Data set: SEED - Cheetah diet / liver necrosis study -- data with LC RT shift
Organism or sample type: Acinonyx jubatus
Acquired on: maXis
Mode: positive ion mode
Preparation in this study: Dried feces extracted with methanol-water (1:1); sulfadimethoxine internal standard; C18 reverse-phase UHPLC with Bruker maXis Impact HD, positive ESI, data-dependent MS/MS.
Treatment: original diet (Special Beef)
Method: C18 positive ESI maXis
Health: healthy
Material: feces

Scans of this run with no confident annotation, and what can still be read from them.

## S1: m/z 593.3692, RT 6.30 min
STRONG, over 20%: m/z 227.144 [C16H19O+],381.316 [C27H41O+],382.318,399.326 [C27H43O2+ (loss of C6H10O7)],400.329,417.338 [C27H45O3+ (loss of C6H8O6)]
WEAK, up to 20%: m/z 95.086 [C7H11+],145.101 [C11H13+],147.080 [C10H11O+],159.117 [C12H15+],161.098,173.096 [C12H13O+],173.133 [C13H17+],175.113 [C12H15O+],185.133 [C14H17+],187.113 [C13H15O+],193.194 [C14H25+],201.128 [C14H17O+],205.196 [C15H25+],213.126 [C15H17O+],215.144 [C15H19O+],229.158 [C16H21O+],241.158 [C17H21O+],255.175 [C18H23O+],257.227 [C19H29+],269.191 [C19H25O+],363.306 [C27H39+],418.340
Call: Ion C33H53O9+, likely [M+H]+ of C33H52O9; structure open. (p = 0.75)

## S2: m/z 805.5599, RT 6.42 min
STRONG, over 20%: m/z 413.266 [C24H38NaO4+],415.282 [C24H40NaO4+],416.285
WEAK, up to 20%: m/z 357.280 [C24H37O2+],358.283,414.270,433.294,434.298
Call: Ion formula probably C48H78NaO8+. Class: Steroids and steroid derivatives. (p = 0.64).
Candidates for C48H78O8 [M+Na]+, with the chance of each: 0.13 CC(CCC(=O)OC1CCC2(C)C(C1)CC(O)C1C2CC(O)C2(C)C(C(C)CCC(=O)O)CCC12)C1CCC2C3CCC4CC(O)CCC4(C)C3CC(O)C12C | 0.11 CC(CCC(=O)OC1CCC2(C)C(C1)CC(O)C1C2CC(O)C2(C)C(C(C)CCC(=O)O)CCC12)C1CCC2C3C(O)CC4CC(O)CCC4(C)C3CCC12C | 0.76 something else

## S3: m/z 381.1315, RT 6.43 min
STRONG, over 20%: m/z 381.131 [C20H22NaO6+ precursor]
WEAK, up to 20%: m/z 85.029 [C4H5O2+],85.064 [C5H9O+],109.102 [C8H13+],119.085,135.121,144.102,147.116,149.132 [C11H17+],159.115,161.136,187.148 [C14H19+ (loss of C6H3NaO6)],257.225,325.241
Call: Ion formula probably C20H22NaO6+. (p = 0.63)

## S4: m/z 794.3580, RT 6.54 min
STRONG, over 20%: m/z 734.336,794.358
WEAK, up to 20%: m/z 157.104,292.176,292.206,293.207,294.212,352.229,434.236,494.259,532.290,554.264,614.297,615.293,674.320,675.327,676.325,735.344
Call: Losses from the precursor: C2H4O2 to 734.336, C6H12O6 to 614.297.

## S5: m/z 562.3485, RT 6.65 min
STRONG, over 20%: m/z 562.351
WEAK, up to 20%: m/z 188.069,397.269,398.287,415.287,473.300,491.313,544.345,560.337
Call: Ion formula C33H49NNaO5+; adduct and structure open.

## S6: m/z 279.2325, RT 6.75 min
STRONG, over 20%: m/z 67.055,81.071 [C6H9+ (loss of C12H22O2)],95.085 [C7H11+ (loss of C11H20O2)],109.101 [C8H13+ (loss of C10H18O2)]
WEAK, up to 20%: m/z 79.052,82.075,83.087 [C6H11+ (loss of C12H20O2)],91.055 [C7H7+ (loss of C11H24O2)],93.070 [C7H9+ (loss of C11H22O2)],96.090,97.067,105.069,107.085 [C8H11+ (loss of C10H20O2)],110.104,119.084,121.101 [C9H13+ (loss of C9H18O2)],123.116 [C9H15+ (loss of C9H16O2)],131.085,133.101 [C10H13+ (loss of C8H18O2)],135.116,137.135,145.100,147.116 [C11H15+ (loss of C7H16O2)],149.137,159.118,161.132 [C12H17+ (loss of C6H14O2)],163.147
Call: Likely the lipid FA 18:3 (C18H30O2, [M+H]+). (p = 0.82)

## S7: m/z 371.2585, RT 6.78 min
STRONG, over 20%: m/z 135.117 [C10H15+],149.096 [C10H13O+],161.096 [C11H13O+],163.112 [C11H15O+],175.112 [C12H15O+ (loss of C12H20O2)],175.149 [C13H19+ (loss of C11H16O3)],199.148 [C15H19+ (loss of C9H16O3)],235.170 [C15H23O2+ (loss of C9H12O)],371.259 [C24H35O3+ precursor]
WEAK, up to 20%: m/z 93.071,95.085 [C7H11+],97.066 [C6H9O+],107.085 [C8H11+],119.086 [C9H11+],121.100,133.104,145.100,147.081 [C10H11O+],147.117 [C11H15+],157.100,159.117 [C12H15+],161.133 [C12H17+],177.129,217.160,236.171,335.238 [C24H31O+ (loss of 2 H2O)],353.249 [C24H33O2+ (loss of H2O)],354.253
Call: [M+H]+ of C24H34O3, probably 3-oxochola-4,6-dien-24-oate, CC(CCC(=O)O)C1CCC2C3C=CC4=CC(=O)CCC4(C)C3CCC12C. Class: Steroids and steroid derivatives. (p = 0.85).
Candidates for C24H34O3 [M+H]+, with the chance of each: 0.85 3-oxochola-4,6-dien-24-oate, CC(CCC(=O)O)C1CCC2C3C=CC4=CC(=O)CCC4(C)C3CCC12C | 0.03 C=CCC1CC2=CC(=O)CCC2(C)C2CCC3(C)C(CC(=O)O)CCC3C12 | 0.12 something else

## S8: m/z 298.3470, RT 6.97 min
STRONG, over 20%: m/z 158.191 [C10H24N+ (loss of C10H20)],186.223,298.347 [C20H44N+ precursor]
WEAK, up to 20%: m/z 81.071,147.116,156.178,159.193,161.133,175.151,184.204,187.224
Call: Ion formula C20H44N+; adduct and structure open. Class: Organonitrogen compounds. A better scan would help confirm this. (p = 0.98)

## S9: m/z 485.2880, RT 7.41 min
STRONG, over 20%: m/z 313.274 [C19H37O3+ (loss of C3H9O6P)]
WEAK, up to 20%: m/z 81.070,95.087 [C7H11+],98.986,99.117,155.011 [C3H8O5P+],156.012,173.019,188.069,314.278,429.321
Call: A weak lead: LPG 16:0, C22H45O9P, [M+H]+. (p = 0.67)

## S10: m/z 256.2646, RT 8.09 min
STRONG, over 20%: m/z 256.264 [C16H34NO+ precursor]
WEAK, up to 20%: m/z 102.090 [C5H12NO+ (loss of C11H22)],116.970
Call: Ion formula probably C16H34NO+. A better scan would help confirm this. (p = 0.77).
Candidates for C16H33NO [M+H]+, with the chance of each: 0.20 Palmitamide, CCCCCCCCCCCCCCCC(N)=O | 0.80 something else

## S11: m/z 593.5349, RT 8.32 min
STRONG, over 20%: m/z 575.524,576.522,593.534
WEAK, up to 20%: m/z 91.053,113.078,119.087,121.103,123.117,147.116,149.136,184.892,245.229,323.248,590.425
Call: Losses from the precursor: H2O to 575.524. Low-mass fragments fit 123.117 C9H15+.

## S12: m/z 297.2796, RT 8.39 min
STRONG, over 20%: m/z 69.071 [C5H9+],79.054 [C6H7+],81.070 [C6H9+],83.086 [C6H11+],93.070 [C7H9+],95.086 [C7H11+],97.066 [C6H9O+],97.102 [C7H13+],107.086 [C8H11+ (loss of C11H26O2)],109.101 [C8H13+ (loss of C11H24O2)],111.081 [C7H11O+ (loss of C12H26O)],121.101 [C9H13+ (loss of C10H24O2)],123.116,135.117 [C10H15+ (loss of C9H22O2)],149.133 [C11H17+ (loss of C8H20O2)],163.149,247.245
WEAK, up to 20%: m/z 82.073,111.116,122.107,125.096 [C8H13O+ (loss of C11H24O)],136.121,139.113,153.126,167.143 [C11H19O+ (loss of C8H18O)],177.164,191.180,265.250
Call: Ion C19H37O2+, likely [M+H]+ of C19H36O2; structure open. Class: Fatty Acyls. (p = 0.82)

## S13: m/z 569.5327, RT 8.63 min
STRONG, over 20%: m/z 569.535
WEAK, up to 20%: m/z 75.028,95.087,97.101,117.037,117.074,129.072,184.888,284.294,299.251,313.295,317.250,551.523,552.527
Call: Losses from the precursor: H2O to 551.523. Low-mass fragments fit 97.101 C7H13+.

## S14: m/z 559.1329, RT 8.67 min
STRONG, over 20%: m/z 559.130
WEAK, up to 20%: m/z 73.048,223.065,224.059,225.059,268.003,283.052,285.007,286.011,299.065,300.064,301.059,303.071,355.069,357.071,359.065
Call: Likely siloxane background ion. A better scan would help confirm this. (p = 0.93)

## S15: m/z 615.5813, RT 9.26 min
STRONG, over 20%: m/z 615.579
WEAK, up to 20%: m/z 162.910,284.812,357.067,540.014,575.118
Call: Ion formula C38H76N2NaO2+; adduct and structure open. This ion alone may not settle the call.

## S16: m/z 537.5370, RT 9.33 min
STRONG, over 20%: m/z 282.280 [C18H36NO+]
WEAK, up to 20%: m/z 254.248 [C16H32NO+],256.260,281.296 [C18H37N2+],283.280,299.307 [C18H39N2O+],309.277,311.287
Call: Tentatively N-[2-(hexadecanoylamino)ethyl]hexadecanamide, CCCCCCCCCCCCCCCC(=O)NCCNC(=O)CCCCCCCCCCCCCCC or a related isomer (C34H68N2O2, [M+H]+). Class: Fatty Acyls. (p = 0.67).
Candidates for C34H68N2O2 [M+H]+, with the chance of each: 0.67 N-[2-(hexadecanoylamino)ethyl]hexadecanamide, CCCCCCCCCCCCCCCC(=O)NCCNC(=O)CCCCCCCCCCCCCCC | 0.33 something else

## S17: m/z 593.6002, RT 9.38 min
STRONG, over 20%: m/z 309.327 [C20H41N2+],310.312 [C20H40NO+],311.314,327.338 [C20H43N2O+]
WEAK, up to 20%: m/z 284.816,312.318,328.339,593.598 [C38H77N2O2+ precursor]
Call: Likely CCCCCCCCCCCCCCCCCC(=O)NCCNC(=O)CCCCCCCCCCCCCCCCC or a close isomer (C38H76N2O2, [M+H]+). Class: Fatty Acyls. (p = 0.75).
Candidates for C38H76N2O2 [M+H]+, with the chance of each: 0.75 CCCCCCCCCCCCCCCCCC(=O)NCCNC(=O)CCCCCCCCCCCCCCCCC | 0.25 something else

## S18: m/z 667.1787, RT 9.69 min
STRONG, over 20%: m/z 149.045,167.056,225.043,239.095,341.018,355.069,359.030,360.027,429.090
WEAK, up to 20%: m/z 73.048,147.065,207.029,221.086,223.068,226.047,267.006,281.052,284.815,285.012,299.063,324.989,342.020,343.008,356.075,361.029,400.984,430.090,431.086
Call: Likely siloxane background ion. (p = 0.95)

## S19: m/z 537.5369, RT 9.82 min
STRONG, over 20%: m/z 282.280 [C18H36NO+],283.284
WEAK, up to 20%: m/z 281.297 [C18H37N2+],284.290,299.307 [C18H39N2O+],300.310,318.797,363.798,408.781
Call: Tentatively N-[2-(hexadecanoylamino)ethyl]hexadecanamide, CCCCCCCCCCCCCCCC(=O)NCCNC(=O)CCCCCCCCCCCCCCC or a related isomer (C34H68N2O2, [M+H]+). Class: Fatty Acyls. A better scan would help confirm this. (p = 0.59).
Candidates for C34H68N2O2 [M+H]+, with the chance of each: 0.59 N-[2-(hexadecanoylamino)ethyl]hexadecanamide, CCCCCCCCCCCCCCCC(=O)NCCNC(=O)CCCCCCCCCCCCCCC | 0.41 something else
